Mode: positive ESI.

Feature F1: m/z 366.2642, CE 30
82.422, 2 / 88.076, 8 C4H10NO+ / 88.112, 100 C5H14N+ / 177.776, 2 / 219.113, 3.
Which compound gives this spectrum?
Best ion formula, uncertain: C21H36NO4+. Estimated probability 0.59. Observed at 487 s.

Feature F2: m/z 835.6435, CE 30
208.900, 1 / 214.782, 1 / 214.805, 1 / 441.283, 4 C22H42NaO7+ / 835.643, 100 precursor.
Annotation?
[M+Na]+ of C51H88O7; probably 16:0-Glc-Stigmasterol, CCCCCCCCCCCCCCCC(=O)OCC1OC(OC2CCC3(C)C(=CCC4C3CCC3(C)C(C(C)C=CC(CC)C(C)C)CCC43)C2)C(O)C(O)C1O or a near isomer. This ion alone may not settle the call. Estimated probability 0.80. Observed at 489 s.

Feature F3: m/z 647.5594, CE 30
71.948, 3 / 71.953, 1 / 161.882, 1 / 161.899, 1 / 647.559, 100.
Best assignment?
Ion formula C39H76NaO5+; adduct and structure open. This ion alone may not settle the call. Observed at 487 s.

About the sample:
Organism: Arabidopsis thaliana
Instrument: Thermo Q Exactive HF hybrid Orbitrap
Run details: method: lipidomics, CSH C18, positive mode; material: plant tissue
Title: Arabidopsis Nit1 knockout metabolomics
Repository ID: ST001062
